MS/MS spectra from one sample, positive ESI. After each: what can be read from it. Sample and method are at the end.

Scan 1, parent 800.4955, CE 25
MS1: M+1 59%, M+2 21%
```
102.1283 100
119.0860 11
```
Small ions: 119.0860 C9H11+, 102.1283 C6H16N+. Retention 4.2 min.

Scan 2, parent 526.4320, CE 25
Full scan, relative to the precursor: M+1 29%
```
86.0257 29
89.0601 84
133.0861 100
327.2020 39 <C14H31O8+>
```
Likely formula C27H56O8 ([M+NH4]+, ion C27H60NO8+). (p = 0.75). Retention 4.2 min.
Ranked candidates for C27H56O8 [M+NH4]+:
CCCCCCCCCCCCCOCCOCCOCCOCCOCCOCCOCCO (12%)
something else (88%)

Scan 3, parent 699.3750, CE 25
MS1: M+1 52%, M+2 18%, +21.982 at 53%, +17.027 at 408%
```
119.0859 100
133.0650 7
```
Small ions: 133.0650 C9H9O+, 119.0859 C9H11+. Ranked ion formulas (unconfirmed): C38H50F3N4O5+ (100% of fragment height). Retention 4.2 min.

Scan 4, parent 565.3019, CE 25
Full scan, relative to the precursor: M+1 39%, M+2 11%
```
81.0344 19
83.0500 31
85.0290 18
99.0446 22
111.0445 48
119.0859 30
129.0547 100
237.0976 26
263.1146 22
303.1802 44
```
Small ions: 119.0859 C9H11+, 111.0445 C6H7O2+, 99.0446 C5H7O2+, 85.0290 C4H5O2+, 83.0500 C5H7O+, 81.0344 C5H5O+. Retention 4.2 min.

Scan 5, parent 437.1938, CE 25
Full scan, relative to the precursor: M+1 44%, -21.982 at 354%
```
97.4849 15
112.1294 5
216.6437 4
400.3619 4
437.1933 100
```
Tentative composition C24H30NaO6+. This ion alone may not settle the call. Retention 4.2 min.

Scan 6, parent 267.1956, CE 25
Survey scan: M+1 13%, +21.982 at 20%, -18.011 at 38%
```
85.0653 74 <C5H9O+>
119.0860 52 <C9H11+>
249.1832 65
257.9195 46
267.1954 100 <C16H27O3+ (precursor)>
```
Tentative composition C16H27O3+. (p = 0.83). Retention 4.2 min.
Ranked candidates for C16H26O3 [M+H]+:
CC1CCC2C(C)COC3OC4(C)CCC1C32CO4 (24%)
CC1(C)COC2(CCC3(O)C=CCCCC3C2)OC1 (8%)
something else (68%)

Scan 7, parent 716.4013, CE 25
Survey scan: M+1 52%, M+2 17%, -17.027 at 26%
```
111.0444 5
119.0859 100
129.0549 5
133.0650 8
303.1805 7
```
Small ions: 133.0650 C9H9O+, 119.0859 C9H11+. Retention 4.2 min.

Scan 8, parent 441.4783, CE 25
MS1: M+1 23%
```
133.8856 9
212.2379 32 <C14H30N+>
230.2486 32 <C14H32NO+>
246.1497 8
256.2640 100 <C16H34NO+>
271.9211 10
287.3101 8
441.4791 63 <C28H61N2O+ (precursor)>
```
Likely formula C28H60N2O ([M+H]+, ion C28H61N2O+). (p = 0.81). Retention 4.2 min.
Ranked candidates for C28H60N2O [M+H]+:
CCCCCCCCCCCCNCCN(CCO)CCCCCCCCCCCC (in silico) (12%)
something else (88%)

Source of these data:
Sample origin: Homo sapiens
Acquired on: Thermo Q Exactive Orbitrap
Sample: blank injection
Run details: genotype: control shRNA (shNC); method: positive ion mode; material: renal cancer cells; extract: methanol-chloroform lipid extraction; strain: RCC4; medium: DMEM with 10% fetal bovine serum
Dataset: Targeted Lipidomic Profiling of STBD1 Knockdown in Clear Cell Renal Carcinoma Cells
